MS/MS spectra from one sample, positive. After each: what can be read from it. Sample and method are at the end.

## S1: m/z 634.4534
strong (>30%): 133.086 [C6H13O3+] 247.206 [C17H27O+] 291.233 [C19H31O2+]
medium (5-30%): 121.065 [C8H9O+] 147.081 [C10H11O+] 149.097 [C10H13O+] 165.091 [C10H13O2+] 177.113 [C8H17O4+] 209.118 [C12H17O3+] 273.222 [C19H29O+]
Call: [M+NH4]+ of C33H60O10; best candidate, uncertain: Nonoxynol-9, CCCCCCCCCc1ccc(OCCOCCOCCOCCOCCOCCOCCOCCOCCO)cc1. Class: Phenol ethers. Confidence 0.52. Retention time: 6.4 min.
Candidates for C33H60O10 [M+NH4]+, with the chance of each: Nonoxynol-9, CCCCCCCCCc1ccc(OCCOCCOCCOCCOCCOCCOCCOCCOCCO)cc1: 0.52 | CCC(C)CCC(CC)c1ccc(OCCOCCOCCOCCOCCOCCOCCOCCOCCO)cc1: 0.07 | CCC(C)CC(C)(CC)c1ccc(OCCOCCOCCOCCOCCOCCOCCOCCOCCO)cc1: 0.06 | CCCCCCC(C)(C)c1ccc(OCCOCCOCCOCCOCCOCCOCCOCCOCCO)cc1: 0.05 | other: 0.30

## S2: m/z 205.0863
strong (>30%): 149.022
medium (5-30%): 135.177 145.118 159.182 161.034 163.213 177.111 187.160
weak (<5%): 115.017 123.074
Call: Best ion formula, uncertain: C12H13O3+. Retention time: 6.7 min.

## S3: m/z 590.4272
strong (>30%): 133.086 165.092 [C10H13O2+] 247.206 [C17H27O+] 291.233 [C19H31O2+]
medium (5-30%): 121.065 [C8H9O+] 147.081 [C10H11O+] 149.097 [C10H13O+] 177.113 209.118 [C12H17O3+] 273.222 [C19H29O+]
Call: Tentatively CCCCCCCCCc1ccc(OCCOCCOCCOCCOCCOCCOCCOCCO)cc1 or a related isomer (C31H56O9, [M+NH4]+). Confidence 0.52. Retention time: 6.5 min.
Candidates for C31H56O9 [M+NH4]+, with the chance of each: CCCCCCCCCc1ccc(OCCOCCOCCOCCOCCOCCOCCOCCO)cc1: 0.32 | CCCCCCC(C)(C)c1ccc(OCCOCCOCCOCCOCCOCCOCCOCCO)cc1: 0.06 | CCC(C)CCC(CC)c1ccc(OCCOCCOCCOCCOCCOCCOCCOCCO)cc1: 0.04 | CCCCC(CCCC)c1ccc(OCCOCCOCCOCCOCCOCCOCCOCCO)cc1: 0.04 | CCCCCC(C)(CC)c1ccc(OCCOCCOCCOCCOCCOCCOCCOCCO)cc1: 0.03 | other: 0.51

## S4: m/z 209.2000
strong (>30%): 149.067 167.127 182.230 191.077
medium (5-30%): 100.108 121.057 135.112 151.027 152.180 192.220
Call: Reads as siloxane background ion. This scan alone may not settle the call. Confidence 0.92. Retention time: 6.9 min.

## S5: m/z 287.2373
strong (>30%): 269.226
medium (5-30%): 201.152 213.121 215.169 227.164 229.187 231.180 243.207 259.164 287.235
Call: C20H31O+; most likely C20H30O as [M+H]+. No structure assigned. Retention time: 7.0 min.

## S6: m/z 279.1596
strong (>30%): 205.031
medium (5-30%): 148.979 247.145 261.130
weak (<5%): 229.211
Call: Ion formula C16H23O4+; adduct and structure open. This scan alone may not settle the call. Some main peaks are unassigned, so the spectrum may be mixed. Retention time: 6.9 min.

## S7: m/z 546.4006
strong (>30%): 121.065 [C8H9O+] 133.086 165.092 [C10H13O2+] 247.206 [C17H27O+] 291.233 [C19H31O2+]
medium (5-30%): 147.081 [C10H11O+] 177.113 209.118 [C12H17O3+] 335.259 403.234 [C20H35O8+ loss of C9H21N]
Call: Tentatively CCCCCCCCCc1ccc(OCCOCCOCCOCCOCCOCCOCCO)cc1 or a related isomer (C29H52O8, [M+NH4]+). Confidence 0.51. Retention time: 6.6 min.
Candidates for C29H52O8 [M+NH4]+, with the chance of each: CCCCCCCCCc1ccc(OCCOCCOCCOCCOCCOCCOCCO)cc1: 0.21 | CCCCCCC(C)(C)c1ccc(OCCOCCOCCOCCOCCOCCOCCO)cc1: 0.17 | other: 0.62

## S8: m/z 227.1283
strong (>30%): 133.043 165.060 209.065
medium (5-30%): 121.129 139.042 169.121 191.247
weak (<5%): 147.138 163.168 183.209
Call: Ion formula C12H19O4+; adduct and structure open. This scan alone may not settle the call. Some main peaks are unassigned, so the spectrum may be mixed. Retention time: 6.4 min.

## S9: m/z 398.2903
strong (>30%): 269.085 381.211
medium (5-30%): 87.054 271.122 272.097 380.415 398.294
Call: Ion formula C22H40NO5+; adduct and structure open. This scan alone may not settle the call. Some main peaks are unassigned, so the spectrum may be mixed. Retention time: 6.9 min.

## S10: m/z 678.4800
strong (>30%): 133.086 [C6H13O3+] 247.206 [C17H27O+] 291.233 [C19H31O2+]
medium (5-30%): 121.065 [C8H9O+] 131.071 [C6H11O3+] 147.081 [C10H11O+] 165.092 [C10H13O2+] 177.113 [C8H17O4+] 209.118 [C12H17O3+] 273.222 [C19H29O+]
Call: Tentatively CCCCCCCCCc1ccc(OCCOCCOCCOCCOCCOCCOCCOCCOCCOCCO)cc1 or a related isomer (C35H64O11, [M+NH4]+). Class: Phenol ethers. Confidence 0.53. Retention time: 6.5 min.
Candidates for C35H64O11 [M+NH4]+, with the chance of each: CCCCCCCCCc1ccc(OCCOCCOCCOCCOCCOCCOCCOCCOCCOCCO)cc1: 0.34 | CC(C)CC(C)CC(C)c1ccc(OCCOCCOCCOCCOCCOCCOCCOCCOCCOCCO)cc1: 0.06 | CCC(C)CCC(CC)c1ccc(OCCOCCOCCOCCOCCOCCOCCOCCOCCOCCO)cc1: 0.06 | CCCCCCC(C)(C)c1ccc(OCCOCCOCCOCCOCCOCCOCCOCCOCCOCCO)cc1: 0.04 | CC(C)CCCCCCc1ccc(OCCOCCOCCOCCOCCOCCOCCOCCOCCOCCO)cc1: 0.03 | other: 0.47

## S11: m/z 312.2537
strong (>30%): 121.065 [C8H9O+ loss of C10H25NO2] 183.102 [C10H15O3+ loss of C8H19N]
medium (5-30%): 95.049 [C6H7O+] 165.091 [C10H13O2+ loss of C8H21NO]
weak (<5%): 253.147 312.253 [precursor]
Call: [M+NH4]+ of C18H30O3; best candidate, uncertain: NP-40, CC(C)(C)CC(C)(C)c1ccc(OCCOCCO)cc1. Confidence 0.55. Retention time: 6.4 min.
Candidates for C18H30O3 [M+NH4]+, with the chance of each: NP-40, CC(C)(C)CC(C)(C)c1ccc(OCCOCCO)cc1: 0.55 | other: 0.45

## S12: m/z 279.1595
strong (>30%): 149.024 [C8H5O3+ loss of C8H18O]
medium (5-30%): 139.098 279.158 [precursor]
weak (<5%): 261.222
Call: Tentatively Dibutyl phthalate, CCCCOC(=O)c1ccccc1C(=O)OCCCC or a related isomer (C16H22O4, [M+H]+). Class: Benzene and substituted derivatives. Confidence 0.51. Retention time: 6.4 min.
Candidates for C16H22O4 [M+H]+, with the chance of each: Dibutyl phthalate, CCCCOC(=O)c1ccccc1C(=O)OCCCC: 0.51 | Diisobutyl phthalate, CC(C)COC(=O)c1ccccc1C(=O)OCC(C)C: 0.07 | MEHP, CCCCC(CC)COC(=O)c1ccccc1C(=O)O: 0.05 | other: 0.37

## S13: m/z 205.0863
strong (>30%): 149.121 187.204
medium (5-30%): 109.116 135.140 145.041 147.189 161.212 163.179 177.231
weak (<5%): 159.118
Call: Ion formula C12H13O3+; adduct and structure open. This scan alone may not settle the call. Some main peaks are unassigned, so the spectrum may be mixed. Retention time: 6.3 min.

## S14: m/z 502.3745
strong (>30%): 121.065 [C8H9O+] 133.086 165.092 [C10H13O2+] 209.118 [C12H17O3+] 247.206 [C17H27O+] 291.233 359.208 [C18H31O7+ loss of C9H21N]
medium (5-30%): 147.081 [C10H11O+] 177.113 361.275
Call: Tentatively CCCCCCCCCc1ccc(OCCOCCOCCOCCOCCOCCO)cc1 or a related isomer (C27H48O7, [M+NH4]+). Class: Benzene and substituted derivatives. Confidence 0.51. Retention time: 6.7 min.
Candidates for C27H48O7 [M+NH4]+, with the chance of each: CCCCCCCCCc1ccc(OCCOCCOCCOCCOCCOCCO)cc1: 0.37 | CCCCCCC(C)(C)c1ccc(OCCOCCOCCOCCOCCOCCO)cc1: 0.29 | CCC(C)CCC(CC)c1ccc(OCCOCCOCCOCCOCCOCCO)cc1: 0.04 | other: 0.30

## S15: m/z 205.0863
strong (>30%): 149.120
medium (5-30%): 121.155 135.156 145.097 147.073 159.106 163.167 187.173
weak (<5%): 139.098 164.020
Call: Best ion formula, uncertain: C12H13O3+. This scan alone may not settle the call. Some main peaks are unassigned, so the spectrum may be mixed. Retention time: 7.0 min.

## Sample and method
Mass spectrometer: LTQ Velos ETD
This injection: method: LC-MS/MS lipidomics, positive mode; run type: pooled QC
Study: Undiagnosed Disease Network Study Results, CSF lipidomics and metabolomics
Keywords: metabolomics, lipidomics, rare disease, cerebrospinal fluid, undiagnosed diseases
